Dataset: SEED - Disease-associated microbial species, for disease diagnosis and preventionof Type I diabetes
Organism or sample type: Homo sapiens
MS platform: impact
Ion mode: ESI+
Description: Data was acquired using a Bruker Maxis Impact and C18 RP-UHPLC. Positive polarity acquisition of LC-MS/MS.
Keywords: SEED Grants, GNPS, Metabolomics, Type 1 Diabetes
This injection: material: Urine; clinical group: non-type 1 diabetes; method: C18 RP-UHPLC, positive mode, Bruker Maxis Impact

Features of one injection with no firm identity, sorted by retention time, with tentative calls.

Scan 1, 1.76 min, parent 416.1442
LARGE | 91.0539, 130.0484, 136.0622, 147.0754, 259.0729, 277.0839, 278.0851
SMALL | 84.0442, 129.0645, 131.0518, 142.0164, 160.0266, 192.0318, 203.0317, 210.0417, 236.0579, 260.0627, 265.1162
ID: Low-mass fragments fit 136.0622 C5H6N5+, 91.0539 C7H7+, 84.0442 C4H6NO+. No confident formula. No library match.

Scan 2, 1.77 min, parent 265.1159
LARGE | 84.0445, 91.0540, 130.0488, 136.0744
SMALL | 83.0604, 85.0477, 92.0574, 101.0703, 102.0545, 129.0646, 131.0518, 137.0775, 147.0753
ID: Best ion formula, uncertain: C11H18N2NaO4+. Another ion of the same compound would help confirm this.

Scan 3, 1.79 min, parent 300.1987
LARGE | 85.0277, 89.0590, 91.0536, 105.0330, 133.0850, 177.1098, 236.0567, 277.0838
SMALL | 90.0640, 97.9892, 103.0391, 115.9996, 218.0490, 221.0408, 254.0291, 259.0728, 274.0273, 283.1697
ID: No confident formula. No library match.

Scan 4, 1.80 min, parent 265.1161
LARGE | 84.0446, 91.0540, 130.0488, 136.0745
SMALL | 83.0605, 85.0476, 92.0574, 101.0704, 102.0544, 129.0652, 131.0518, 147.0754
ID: Best ion formula, uncertain: C11H18N2NaO4+. Another ion of the same compound would help confirm this.

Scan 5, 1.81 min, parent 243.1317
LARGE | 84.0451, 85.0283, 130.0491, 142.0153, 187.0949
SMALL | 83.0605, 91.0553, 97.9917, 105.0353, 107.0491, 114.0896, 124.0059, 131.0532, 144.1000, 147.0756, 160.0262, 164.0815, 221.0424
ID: No confident formula. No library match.

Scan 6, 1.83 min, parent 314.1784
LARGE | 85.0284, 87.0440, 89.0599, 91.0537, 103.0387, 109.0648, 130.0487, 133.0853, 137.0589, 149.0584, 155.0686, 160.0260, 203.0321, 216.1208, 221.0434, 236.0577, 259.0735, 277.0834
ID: Low-mass fragments fit 109.0648 C7H9O+, 103.0387 C4H7O3+, 91.0537 C7H7+, 89.0599 C4H9O2+, 87.0440 C4H7O2+, 85.0284 C4H5O2+. No confident formula. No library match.

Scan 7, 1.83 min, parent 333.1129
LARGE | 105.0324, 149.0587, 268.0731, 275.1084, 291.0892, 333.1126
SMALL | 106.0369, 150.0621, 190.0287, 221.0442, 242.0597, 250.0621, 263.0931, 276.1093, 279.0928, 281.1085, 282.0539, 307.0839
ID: Reads as metal adduct ion. Estimated probability 0.53.

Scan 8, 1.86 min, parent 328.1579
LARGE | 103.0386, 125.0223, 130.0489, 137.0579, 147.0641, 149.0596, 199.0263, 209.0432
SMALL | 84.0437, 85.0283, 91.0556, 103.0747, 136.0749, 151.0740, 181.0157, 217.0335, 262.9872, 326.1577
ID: Low-mass fragments fit 103.0386 C4H7O3+, 85.0283 C4H5O2+. No confident formula. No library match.

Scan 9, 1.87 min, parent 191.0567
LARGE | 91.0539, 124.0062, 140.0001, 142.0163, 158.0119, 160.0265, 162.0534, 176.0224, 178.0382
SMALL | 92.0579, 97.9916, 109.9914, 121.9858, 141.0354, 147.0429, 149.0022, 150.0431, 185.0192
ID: Ranked ion formulas (unconfirmed): C8H7N4O2+ (score 0.39, explains 41%). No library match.

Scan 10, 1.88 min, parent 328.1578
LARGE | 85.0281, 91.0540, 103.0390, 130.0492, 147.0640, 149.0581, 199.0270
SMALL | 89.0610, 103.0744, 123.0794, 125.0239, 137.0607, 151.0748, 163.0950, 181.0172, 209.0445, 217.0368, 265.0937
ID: Low-mass fragments fit 125.0239 C6H5O3+, 103.0390 C4H7O3+, 91.0540 C7H7+, 85.0281 C4H5O2+. No confident formula. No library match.

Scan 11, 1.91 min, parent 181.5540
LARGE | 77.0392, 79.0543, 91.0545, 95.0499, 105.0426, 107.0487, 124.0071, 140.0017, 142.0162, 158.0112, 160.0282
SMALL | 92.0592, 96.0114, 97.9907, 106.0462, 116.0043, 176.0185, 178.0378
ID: No confident formula. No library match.

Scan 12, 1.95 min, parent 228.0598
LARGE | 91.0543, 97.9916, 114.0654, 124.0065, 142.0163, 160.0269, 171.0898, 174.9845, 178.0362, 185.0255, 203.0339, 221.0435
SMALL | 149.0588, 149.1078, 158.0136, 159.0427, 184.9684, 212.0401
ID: No confident formula. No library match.

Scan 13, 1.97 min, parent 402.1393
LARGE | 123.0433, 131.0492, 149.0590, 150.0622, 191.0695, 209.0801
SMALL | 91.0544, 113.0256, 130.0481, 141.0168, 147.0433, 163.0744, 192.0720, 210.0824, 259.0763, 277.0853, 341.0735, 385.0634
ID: Best ion formula, uncertain: C17H24NO10+. Another ion of the same compound would help confirm this. Estimated probability 0.86.
Annotated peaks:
  123.0433: C7H7O2+
  131.0492: C9H7O+
  147.0433: C9H7O2+
  149.0590: C9H9O2+
  191.0695: C11H11O3+
  209.0801: C11H13O4+

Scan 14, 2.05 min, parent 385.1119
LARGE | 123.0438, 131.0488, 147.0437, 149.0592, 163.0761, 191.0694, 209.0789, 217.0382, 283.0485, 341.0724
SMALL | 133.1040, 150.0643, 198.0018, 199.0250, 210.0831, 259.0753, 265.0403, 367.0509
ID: Neutral losses: C6H8O6 to 209.0789. Low-mass fragments fit 123.0438 C7H7O2+. No confident formula. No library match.

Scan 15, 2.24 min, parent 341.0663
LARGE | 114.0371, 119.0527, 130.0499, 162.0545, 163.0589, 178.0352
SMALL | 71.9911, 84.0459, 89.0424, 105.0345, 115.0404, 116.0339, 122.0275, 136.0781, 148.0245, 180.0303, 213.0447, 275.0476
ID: Tentatively Thujan-3-ol, CC(=O)NC(CSC(S)=NCCCC[S+](C)[O-])C(=O)O (C11H20N2O4S3, [M+H]+). Estimated probability 0.62.
Possible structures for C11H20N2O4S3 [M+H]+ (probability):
  62% Thujan-3-ol, CC(=O)NC(CSC(S)=NCCCC[S+](C)[O-])C(=O)O
  38% other
Annotated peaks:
  71.9911: C2H2NS+
  114.0371: C5H8NS+
  119.0527: C5H11OS+
  122.0275: C3H8NO2S+
  130.0499: C5H8NO3+
  148.0245: C5H10NS2+
  162.0545: C9H8NO2+
  178.0352: C6H12NOS2+
  213.0447: C7H17OS3+

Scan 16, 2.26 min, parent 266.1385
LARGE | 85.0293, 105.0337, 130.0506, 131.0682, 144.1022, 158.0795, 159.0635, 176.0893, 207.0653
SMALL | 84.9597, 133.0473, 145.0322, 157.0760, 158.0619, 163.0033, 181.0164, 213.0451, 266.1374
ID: Best ion formula, uncertain: C14H20NO4+. A better scan would help confirm this. Estimated probability 0.87.
Annotated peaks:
  85.0293: C4H5O2+
  105.0337: C7H5O+
  130.0506: C5H8NO3+
  144.1022: C7H14NO2+
  207.0653: C11H11O4+ (loss of C3H9N)
  266.1374: C14H20NO4+ (precursor)

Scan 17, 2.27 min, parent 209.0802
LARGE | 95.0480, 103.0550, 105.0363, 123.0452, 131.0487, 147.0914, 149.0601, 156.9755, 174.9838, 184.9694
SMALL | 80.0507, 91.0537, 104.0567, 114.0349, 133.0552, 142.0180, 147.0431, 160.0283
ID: Best ion formula, uncertain: C11H13O4+. A better scan would help confirm this. Estimated probability 0.86.
Annotated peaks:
  91.0537: C7H7+
  103.0550: C8H7+
  131.0487: C9H7O+ (loss of C2H6O3)
  149.0601: C9H9O2+ (loss of C2H4O2)

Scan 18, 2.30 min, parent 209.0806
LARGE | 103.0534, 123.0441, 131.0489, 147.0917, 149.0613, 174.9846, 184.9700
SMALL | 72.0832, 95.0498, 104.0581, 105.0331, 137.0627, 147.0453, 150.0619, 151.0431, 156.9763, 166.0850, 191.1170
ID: The ion is C11H13O4+. A better scan would help confirm this. Estimated probability 0.97.
Annotated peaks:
  95.0498: C6H7O+
  103.0534: C8H7+
  105.0331: C7H5O+
  123.0441: C7H7O2+ (loss of C4H6O2)
  131.0489: C9H7O+ (loss of C2H6O3)

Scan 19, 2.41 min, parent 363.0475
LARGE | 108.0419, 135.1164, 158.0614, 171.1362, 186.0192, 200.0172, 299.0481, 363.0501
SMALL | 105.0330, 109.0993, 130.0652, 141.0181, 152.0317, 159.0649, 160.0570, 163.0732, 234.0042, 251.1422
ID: Likely Thujan-3-ol, CC(=O)NC(CSC(S)=NCCCC[S+](C)[O-])C(=O)O (C11H20N2O4S3, [M+Na]+). Estimated probability 0.70.
Possible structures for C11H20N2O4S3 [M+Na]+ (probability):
  70% Thujan-3-ol, CC(=O)NC(CSC(S)=NCCCC[S+](C)[O-])C(=O)O
  30% other
Annotated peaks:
  105.0330: C7H5O+
  108.0419: C4H7NNaO+
  130.0652: C9H8N+
  135.1164: C10H15+
  141.0181: C6H5O4+
  152.0317: C5H7NNaO3+
  158.0614: C5H13NNaOS+
  163.0732: C8H12NaO2+
  200.0172: C6H11NNaOS2+
  363.0501: C11H20N2NaO4S3+ (precursor)

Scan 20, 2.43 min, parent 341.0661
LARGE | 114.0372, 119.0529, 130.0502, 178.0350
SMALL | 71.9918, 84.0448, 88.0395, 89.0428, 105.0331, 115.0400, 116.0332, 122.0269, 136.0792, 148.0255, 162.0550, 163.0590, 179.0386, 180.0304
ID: Tentatively Thujan-3-ol, CC(=O)NC(CSC(S)=NCCCC[S+](C)[O-])C(=O)O (C11H20N2O4S3, [M+H]+). Estimated probability 0.64.
Possible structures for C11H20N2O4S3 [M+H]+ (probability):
  64% Thujan-3-ol, CC(=O)NC(CSC(S)=NCCCC[S+](C)[O-])C(=O)O
  36% other
Annotated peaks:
  114.0372: C5H8NS+
  119.0529: C5H11OS+
  122.0269: C3H8NO2S+
  130.0502: C5H8NO3+
  148.0255: C5H10NS2+
  162.0550: C9H8NO2+
  178.0350: C6H12NOS2+

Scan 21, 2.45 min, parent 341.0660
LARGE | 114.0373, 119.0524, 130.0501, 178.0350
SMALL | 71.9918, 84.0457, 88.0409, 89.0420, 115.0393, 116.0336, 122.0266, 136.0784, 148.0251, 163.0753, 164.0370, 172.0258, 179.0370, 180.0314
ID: Tentatively Thujan-3-ol, CC(=O)NC(CSC(S)=NCCCC[S+](C)[O-])C(=O)O (C11H20N2O4S3, [M+H]+). Estimated probability 0.64.
Possible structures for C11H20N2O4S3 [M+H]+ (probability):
  64% Thujan-3-ol, CC(=O)NC(CSC(S)=NCCCC[S+](C)[O-])C(=O)O
  36% other
Annotated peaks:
  114.0373: C5H8NS+
  116.0336: C4H6NO3+
  119.0524: C5H11OS+
  122.0266: C3H8NO2S+
  130.0501: C5H8NO3+
  148.0251: C5H10NS2+
  178.0350: C6H12NOS2+

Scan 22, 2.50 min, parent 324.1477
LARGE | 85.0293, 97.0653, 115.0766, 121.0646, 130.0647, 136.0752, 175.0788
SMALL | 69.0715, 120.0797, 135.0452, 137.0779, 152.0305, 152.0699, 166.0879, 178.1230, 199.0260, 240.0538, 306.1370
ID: Low-mass fragments fit 130.0647 C9H8N+, 121.0646 C8H9O+, 97.0653 C6H9O+. No confident formula. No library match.

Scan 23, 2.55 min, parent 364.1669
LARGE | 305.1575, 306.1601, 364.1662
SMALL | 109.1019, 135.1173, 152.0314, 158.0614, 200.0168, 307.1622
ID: Best ion formula, uncertain: C21H22N3O3+.

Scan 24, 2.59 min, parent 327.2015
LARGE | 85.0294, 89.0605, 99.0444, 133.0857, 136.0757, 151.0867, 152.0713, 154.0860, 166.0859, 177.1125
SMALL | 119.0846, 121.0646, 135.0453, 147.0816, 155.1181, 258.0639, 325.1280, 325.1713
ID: Tentatively heptaethylene glycol, OCCOCCOCCOCCOCCOCCOCCO (C14H30O8, [M+H]+). Estimated probability 0.56.
Possible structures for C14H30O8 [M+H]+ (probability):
  56% heptaethylene glycol, OCCOCCOCCOCCOCCOCCOCCO
  44% other
Annotated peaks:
  85.0294: C4H5O2+
  89.0605: C4H9O2+
  99.0444: C5H7O2+
  121.0646: C8H9O+
  133.0857: C6H13O3+
  177.1125: C8H17O4+

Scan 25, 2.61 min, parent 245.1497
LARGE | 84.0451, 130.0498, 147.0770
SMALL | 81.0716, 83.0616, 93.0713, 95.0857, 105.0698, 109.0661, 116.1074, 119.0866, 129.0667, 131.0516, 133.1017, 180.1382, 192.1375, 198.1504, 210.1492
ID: Likely hexanoylglutamine, CCCCCC(=O)NC(CCC(N)=O)C(=O)O (C11H20N2O4, [M+H]+). Estimated probability 0.74.
Possible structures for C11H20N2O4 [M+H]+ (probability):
  74% hexanoylglutamine, CCCCCC(=O)NC(CCC(N)=O)C(=O)O
  26% other
Annotated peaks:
  84.0451: C4H6NO+
  95.0857: C7H11+
  105.0698: C8H9+
  116.1074: C6H14NO+ (*NC(=O)CCCCC)
  119.0866: C9H11+
  129.0667: C5H9N2O2+
  130.0498: C5H8NO3+ (*C(CCC(N)=O)C(=O)O)
  133.1017: C10H13+
  147.0770: C5H11N2O3+ (*NC(CCC(N)=O)C(=O)O)
